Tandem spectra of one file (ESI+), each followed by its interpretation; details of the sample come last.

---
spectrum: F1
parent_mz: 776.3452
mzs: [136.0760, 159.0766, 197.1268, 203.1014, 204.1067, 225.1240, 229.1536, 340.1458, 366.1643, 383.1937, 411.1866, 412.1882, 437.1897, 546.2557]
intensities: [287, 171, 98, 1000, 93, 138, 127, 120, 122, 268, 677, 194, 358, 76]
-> Likely formula C35H49N7O13 ([M+H]+, ion C35H50N7O13+). Likely class: Polypeptides. tR 7.6 min.
Peaks: 411.1866 = C18H27N4O7+; 383.1937 = C22H27N2O4+; 229.1536 = C11H21N2O3+; 225.1240 = C14H15N3+•; 203.1014 = C8H15N2O4+; 197.1268 = C10H17N2O2+; 159.0766 = C6H11N2O3+; 136.0760 = C8H10NO+

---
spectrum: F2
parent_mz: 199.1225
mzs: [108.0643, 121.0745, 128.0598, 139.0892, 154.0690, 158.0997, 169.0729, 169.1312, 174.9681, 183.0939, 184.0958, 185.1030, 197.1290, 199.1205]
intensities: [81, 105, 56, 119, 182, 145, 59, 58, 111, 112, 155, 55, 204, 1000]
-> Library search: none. Formula: undetermined. Precursor loses C6H6 to 121.0745. tR 7.2 min.

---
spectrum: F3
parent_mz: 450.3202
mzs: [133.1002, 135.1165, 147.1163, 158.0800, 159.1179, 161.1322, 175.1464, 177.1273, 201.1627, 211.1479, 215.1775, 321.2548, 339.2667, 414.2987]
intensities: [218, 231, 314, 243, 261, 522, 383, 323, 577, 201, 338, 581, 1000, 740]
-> Tentatively Glycoursodeoxycholic acid, CC(CCC(=O)NCC(=O)O)C1CCC2C3C(O)CC4CC(O)CCC4(C)C3CCC12C (C26H43NO5, [M+H]+). Likely class: Steroids and steroid derivatives. tR 7.4 min.
Peaks: 414.2987 = C26H40NO3+ loss of 2 H2O; 339.2667 = C24H35O+ loss of C2H9NO4; 321.2548 = C24H33+ loss of C2H11NO5; 215.1775 = C16H23+; 211.1479 = C16H19+; 201.1627 = C15H21+; 177.1273 = C12H17O+; 175.1464 = C13H19+; 161.1322 = C12H17+; 158.0800 = C7H12NO3+; 147.1163 = C11H15+; 135.1165 = C10H15+; 133.1002 = C10H13+
Chance of each structure for C26H43NO5 [M+H]+: Glycoursodeoxycholic acid, CC(CCC(=O)NCC(=O)O)C1CCC2C3C(O)CC4CC(O)CCC4(C)C3CCC12C, p=0.53; glycodeoxycholic acid, CC(CCC(=O)NCC(=O)O)C1CCC2C3CCC4CC(O)CCC4(C)C3CC(O)C12C, p=0.03; not listed, p=0.44

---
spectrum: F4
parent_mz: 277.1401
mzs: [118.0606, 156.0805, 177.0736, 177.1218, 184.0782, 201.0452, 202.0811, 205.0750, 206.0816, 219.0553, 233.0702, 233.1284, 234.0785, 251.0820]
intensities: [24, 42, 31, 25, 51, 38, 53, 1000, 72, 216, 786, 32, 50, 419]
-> Best ion formula, uncertain: C14H22NaO4+. This ion alone may not settle the call. Much of the strong signal is not assigned to this ion. tR 7.2 min.

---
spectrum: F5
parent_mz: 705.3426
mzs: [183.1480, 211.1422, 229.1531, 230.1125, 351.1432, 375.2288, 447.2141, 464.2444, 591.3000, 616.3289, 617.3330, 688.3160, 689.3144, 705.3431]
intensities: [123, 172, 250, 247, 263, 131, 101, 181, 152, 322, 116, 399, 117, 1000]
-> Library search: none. Formula candidates: C36H50N4NaO9+, score 0.09. Precursor loses NH3 to 688.3160. tR 6.9 min.

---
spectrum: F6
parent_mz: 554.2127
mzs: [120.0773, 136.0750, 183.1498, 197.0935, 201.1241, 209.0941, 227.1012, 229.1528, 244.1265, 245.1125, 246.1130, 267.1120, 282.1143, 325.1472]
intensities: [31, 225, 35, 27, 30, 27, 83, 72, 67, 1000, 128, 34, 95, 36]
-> Best ion formula, uncertain: C28H32N3O9+. This scan alone may not settle the call. tR 7.1 min.
Peaks: 245.1125 = C10H17N2O5+; 229.1528 = C11H21N2O3+; 227.1012 = C10H15N2O4+; 136.0750 = C8H10NO+

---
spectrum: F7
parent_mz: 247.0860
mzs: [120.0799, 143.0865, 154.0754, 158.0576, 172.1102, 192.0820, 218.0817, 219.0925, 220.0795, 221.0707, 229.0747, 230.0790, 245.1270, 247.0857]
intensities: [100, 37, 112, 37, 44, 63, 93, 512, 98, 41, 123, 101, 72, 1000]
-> Likely formula C16H10N2O ([M+H]+, ion C16H11N2O+). tR 7.2 min.

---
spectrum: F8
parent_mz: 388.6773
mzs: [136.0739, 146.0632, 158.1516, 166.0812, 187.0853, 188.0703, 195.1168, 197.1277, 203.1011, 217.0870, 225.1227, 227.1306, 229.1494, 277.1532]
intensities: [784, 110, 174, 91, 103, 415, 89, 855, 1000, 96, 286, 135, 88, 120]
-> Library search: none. Formula: undetermined. tR 7.1 min.

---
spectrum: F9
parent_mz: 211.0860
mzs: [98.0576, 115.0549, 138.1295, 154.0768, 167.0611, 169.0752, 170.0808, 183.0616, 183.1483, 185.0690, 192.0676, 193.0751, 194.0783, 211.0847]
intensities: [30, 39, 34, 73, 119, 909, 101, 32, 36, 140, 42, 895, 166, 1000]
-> Tentatively 1-acetyl beta carboline, CC(=O)c1nccc2c1[nH]c1ccccc12 (C13H10N2O, [M+H]+). This scan alone may not settle the call. tR 7.3 min.
Peaks: 211.0847 = C13H11N2O+ precursor; 193.0751 = C13H9N2+ loss of H2O; 169.0752 = C11H9N2+ loss of C2H2O
Chance of each structure for C13H10N2O [M+H]+: 1-acetyl beta carboline, CC(=O)c1nccc2c1[nH]c1ccccc12, p=0.68; 1-(3H-benzo[e]benzimidazol-2-yl)ethanone, CC(=O)c1nc2c(ccc3ccccc32)[nH]1, p=0.04; not listed, p=0.28

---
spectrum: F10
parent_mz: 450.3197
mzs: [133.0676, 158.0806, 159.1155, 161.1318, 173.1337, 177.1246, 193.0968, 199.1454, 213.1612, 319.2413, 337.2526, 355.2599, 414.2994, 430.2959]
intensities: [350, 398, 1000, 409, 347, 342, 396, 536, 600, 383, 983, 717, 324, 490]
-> The ion is C26H44NO5+. This scan alone may not settle the call. tR 7.5 min.

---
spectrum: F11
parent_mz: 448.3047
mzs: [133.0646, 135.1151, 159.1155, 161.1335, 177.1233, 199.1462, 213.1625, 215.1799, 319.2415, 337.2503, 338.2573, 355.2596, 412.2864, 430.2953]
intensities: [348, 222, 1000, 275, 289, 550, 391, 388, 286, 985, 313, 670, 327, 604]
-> The ion is C26H42NO5+. This scan alone may not settle the call. tR 7.5 min.

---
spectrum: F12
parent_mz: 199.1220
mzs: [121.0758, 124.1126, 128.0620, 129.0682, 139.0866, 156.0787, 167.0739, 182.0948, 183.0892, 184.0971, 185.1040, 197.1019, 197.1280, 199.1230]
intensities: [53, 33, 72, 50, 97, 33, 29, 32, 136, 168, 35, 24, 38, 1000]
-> The ion is C13H15N2+. This scan alone may not settle the call. tR 7.1 min.

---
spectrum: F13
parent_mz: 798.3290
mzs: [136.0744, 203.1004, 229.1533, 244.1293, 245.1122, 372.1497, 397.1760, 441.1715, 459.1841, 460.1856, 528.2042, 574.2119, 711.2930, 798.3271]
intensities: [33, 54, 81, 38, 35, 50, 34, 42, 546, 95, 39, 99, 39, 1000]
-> Best ion formula, uncertain: C35H49N7NaO13+. This ion alone may not settle the call. tR 7.1 min.
Peaks: 798.3271 = C35H49N7NaO13+ precursor; 229.1533 = C11H21N2O3+; 203.1004 = C7H12N6Na+; 136.0744 = C8H10NO+

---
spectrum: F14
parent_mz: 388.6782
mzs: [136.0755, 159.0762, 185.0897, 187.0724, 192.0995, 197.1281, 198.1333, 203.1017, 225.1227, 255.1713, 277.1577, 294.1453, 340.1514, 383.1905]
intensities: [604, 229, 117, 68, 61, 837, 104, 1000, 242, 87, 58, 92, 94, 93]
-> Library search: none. Formula: undetermined. Low-mass fragments fit 136.0755 C8H10NO+. Possible markers: 136.0755 (tyrosine immonium). tR 7.0 min.

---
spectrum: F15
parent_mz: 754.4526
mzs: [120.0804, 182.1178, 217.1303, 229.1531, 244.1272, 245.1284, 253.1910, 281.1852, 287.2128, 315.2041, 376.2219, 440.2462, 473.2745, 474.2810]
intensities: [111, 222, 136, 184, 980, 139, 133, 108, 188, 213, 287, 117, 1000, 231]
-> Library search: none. Formula: undetermined. Low-mass fragments fit 120.0804 C8H10N+. tR 7.4 min.

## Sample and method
Organism or sample type: Staphylococcus aureus
Instrument: maXis
Medium: BHI liquid medium
Strain: JE2
Method: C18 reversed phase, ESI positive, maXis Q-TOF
Setting: anaerobic culture
Treatment: monoculture
Material: culture supernatant XAD16 extract
Dataset: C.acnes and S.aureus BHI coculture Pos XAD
